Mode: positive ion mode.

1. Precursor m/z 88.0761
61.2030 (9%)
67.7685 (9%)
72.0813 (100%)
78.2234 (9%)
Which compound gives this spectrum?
Ion formula C4H10NO+; adduct and structure open. A better scan would help confirm this. RT 3.1 min. CE 35.

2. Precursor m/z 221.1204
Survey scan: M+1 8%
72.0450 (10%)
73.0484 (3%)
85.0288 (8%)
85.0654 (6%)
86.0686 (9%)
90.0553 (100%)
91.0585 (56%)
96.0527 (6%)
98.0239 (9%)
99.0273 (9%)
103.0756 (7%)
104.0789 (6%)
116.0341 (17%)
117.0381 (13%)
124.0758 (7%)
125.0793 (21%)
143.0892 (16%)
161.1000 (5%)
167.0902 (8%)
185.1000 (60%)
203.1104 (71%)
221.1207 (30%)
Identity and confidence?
Ion formula C9H18NO5+; adduct and structure open. What was isolated is the M+1 isotope of that ion. RT 4.0 min. CE 35.

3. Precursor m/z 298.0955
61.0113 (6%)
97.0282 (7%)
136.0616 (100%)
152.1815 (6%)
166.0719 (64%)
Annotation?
Ion C11H16N5O3S+, likely [M+H]+ of C11H15N5O3S; structure open. A better scan would help confirm this. RT 5.2 min. CE 35.
Peaks: 166.0719 C6H8N5O+; 136.0616 C5H6N5+; 97.0282 C5H5O2+; 61.0113 C2H5S+
Candidates for C11H15N5O3S [M+H]+, with the chance of each: 5'-methylthioadenosine, CSCC1OC(n2cnc3c(N)ncnc32)C(O)C1O 22%; not listed 78%

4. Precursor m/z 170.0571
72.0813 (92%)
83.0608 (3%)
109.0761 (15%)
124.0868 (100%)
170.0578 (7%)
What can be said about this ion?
Ion formula probably C4H13NO4P+. This spectrum alone may not be enough to confirm it. The spectrum may be mixed. RT 7.0 min. CE 35.

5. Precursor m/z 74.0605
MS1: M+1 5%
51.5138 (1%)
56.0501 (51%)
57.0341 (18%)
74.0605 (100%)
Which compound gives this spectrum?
Ion formula probably C3H8NO+. RT 7.0 min. CE 35.
Peaks: 74.0605 precursor; 57.0341 C3H5O+; 56.0501 C3H6N+
Candidates for C3H7NO [M+H]+, with the chance of each: 2-aminoprop-2-en-1-ol, C=C(N)CO 15%; N-Methylacetamide, CNC(C)=O 11%; Propanamide, CCC(N)=O 9%; 3-aminoprop-2-en-1-ol, NC=CCO 8%; Aminoacetone, CC(=O)CN 7%; not listed 50%

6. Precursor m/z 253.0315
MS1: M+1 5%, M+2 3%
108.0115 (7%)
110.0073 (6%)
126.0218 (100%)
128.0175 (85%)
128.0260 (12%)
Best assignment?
Ion formula probably C4H15N2O6S2+. What was isolated is the M+2 isotope of that ion. RT 7.2 min. CE 35.

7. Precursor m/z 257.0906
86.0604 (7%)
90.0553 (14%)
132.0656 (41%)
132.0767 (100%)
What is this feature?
Fragments with one fitting formula: 132.0656 C5H10NO3+, 90.0553 C3H8NO2+, 86.0604 C4H8NO+. The spectrum may be mixed. RT 7.5 min. CE 35.

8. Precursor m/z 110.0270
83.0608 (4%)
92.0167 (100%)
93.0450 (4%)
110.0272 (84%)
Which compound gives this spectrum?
[M+H]+ of C2H7NO2S, probably Hypotaurine, NCCS(=O)O. RT 7.6 min. CE 35.
Peaks: 110.0272 precursor; 92.0167 C2H6NOS+
Candidates for C2H7NO2S [M+H]+, with the chance of each: Hypotaurine, NCCS(=O)O 77%; not listed 23%

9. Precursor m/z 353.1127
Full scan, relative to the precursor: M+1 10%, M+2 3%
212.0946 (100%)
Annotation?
Mass differences fit C2H8NO4P to 212.0946. Candidate ion formulas, none certain: C19H17N2O5+ 0.10. RT 8.9 min. CE 35.

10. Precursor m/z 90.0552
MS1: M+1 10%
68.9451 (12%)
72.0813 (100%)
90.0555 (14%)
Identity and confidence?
Ion formula probably C3H8NO2+. A better scan would help confirm this. Some main peaks are unassigned, so the spectrum may be mixed. RT 9.2 min. CE 35.

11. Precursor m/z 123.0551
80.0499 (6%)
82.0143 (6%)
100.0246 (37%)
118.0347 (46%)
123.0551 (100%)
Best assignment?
Ion formula probably C6H7N2O+. A better scan would help confirm this. The spectrum may be mixed. RT 9.3 min. CE 35.

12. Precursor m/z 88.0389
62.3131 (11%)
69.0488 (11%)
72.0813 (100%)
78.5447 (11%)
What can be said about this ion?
Ion formula C3H6NO2+; adduct and structure open. A better scan would help confirm this. Some main peaks are unassigned, so the spectrum may be mixed. The spectrum may be mixed. RT 10.0 min. CE 35.

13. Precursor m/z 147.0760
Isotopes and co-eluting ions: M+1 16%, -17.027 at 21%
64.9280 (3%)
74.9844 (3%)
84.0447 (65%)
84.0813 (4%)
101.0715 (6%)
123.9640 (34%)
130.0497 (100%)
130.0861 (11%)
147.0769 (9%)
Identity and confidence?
[M+H]+ of C5H10N2O3; a weak lead is Glutamine, NC(=O)CCC(N)C(=O)O or something close to it. Likely class: Carboxylic acids and derivatives. RT 11.1 min. CE 35.
Peaks: 147.0769 precursor; 130.0497 C5H8NO3+; 101.0715 C4H9N2O+; 84.0447 C4H6NO+
Candidates for C5H10N2O3 [M+H]+, with the chance of each: Glutamine, NC(=O)CCC(N)C(=O)O 46%; not listed 54%

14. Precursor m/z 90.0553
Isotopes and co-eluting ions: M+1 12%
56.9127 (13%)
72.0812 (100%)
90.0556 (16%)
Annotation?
Ion formula probably C3H8NO2+. A better scan would help confirm this. Some main peaks are unassigned, so the spectrum may be mixed. RT 11.2 min. CE 35.

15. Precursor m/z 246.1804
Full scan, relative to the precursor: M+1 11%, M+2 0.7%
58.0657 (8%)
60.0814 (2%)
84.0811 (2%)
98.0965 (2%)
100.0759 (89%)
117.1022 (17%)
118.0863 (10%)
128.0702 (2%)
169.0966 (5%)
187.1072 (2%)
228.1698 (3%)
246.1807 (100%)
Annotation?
Ion C11H24N3O3+, likely [M]+ of C11H24N3O3; structure open. RT 12.6 min. CE 35.
Peaks: 246.1807 precursor; 169.0966 C8H13N2O2+; 118.0863 C5H12NO2+; 117.1022 C5H13N2O+; 100.0759 C5H10NO+; 58.0657 C3H8N+
Candidates for C11H24N3O3 [M]+, with the chance of each: C[N+](C)(C)CC(=O)NCCCCC(N)C(=O)O 22%; C[N+](C)(C)CC(=O)NC(CCCCN)C(=O)O (in silico) 12%; not listed 66%

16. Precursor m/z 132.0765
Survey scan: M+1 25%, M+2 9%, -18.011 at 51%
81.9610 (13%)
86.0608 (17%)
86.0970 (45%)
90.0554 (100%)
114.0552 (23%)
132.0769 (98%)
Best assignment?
Fragments with one fitting formula: 90.0554 C3H8NO2+, 86.0608 C4H8NO+. RT 13.4 min. CE 35.

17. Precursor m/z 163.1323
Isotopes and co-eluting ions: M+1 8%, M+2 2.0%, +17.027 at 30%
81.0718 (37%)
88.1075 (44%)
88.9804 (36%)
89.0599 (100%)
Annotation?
Ion formula C8H19O3+; adduct and structure open. Some main peaks are unassigned, so the spectrum may be mixed. RT 24.3 min. CE 35.

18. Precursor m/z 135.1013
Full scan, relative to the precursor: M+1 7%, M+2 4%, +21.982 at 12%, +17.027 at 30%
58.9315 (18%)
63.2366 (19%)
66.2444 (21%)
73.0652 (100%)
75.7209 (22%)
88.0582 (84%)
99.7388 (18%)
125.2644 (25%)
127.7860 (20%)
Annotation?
Ion C6H15O3+, likely [M+H]+ of C6H14O3; structure open. Some main peaks are unassigned, so the spectrum may be mixed. RT 25.1 min. CE 35.

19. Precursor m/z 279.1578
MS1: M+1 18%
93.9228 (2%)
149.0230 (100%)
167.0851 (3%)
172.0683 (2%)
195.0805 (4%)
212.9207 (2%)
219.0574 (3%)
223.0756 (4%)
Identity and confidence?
Ion C16H23O4+, likely [M+H]+ of C16H22O4; structure open. RT 27.9 min. CE 35.
Peaks: 149.0230 C8H5O3+
Candidates for C16H22O4 [M+H]+, with the chance of each: Diisobutyl phthalate, CC(C)COC(=O)c1ccccc1C(=O)OCC(C)C 30%; Dibutyl phthalate, CCCCOC(=O)c1ccccc1C(=O)OCCCC 6%; Octyl hydrogen phthalate, CCCCCCCCOC(=O)c1ccccc1C(=O)O 3%; not listed 61%

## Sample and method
Organism: Mus musculus
Acquired on: Thermo Q Exactive Orbitrap
This injection: treatment: 13C-glucose infusion of dam for 3 hours; genotype: wild type dam; time: embryonic day 18; material: fetal brain; health: normal pregnancy (euglycemic)
Project: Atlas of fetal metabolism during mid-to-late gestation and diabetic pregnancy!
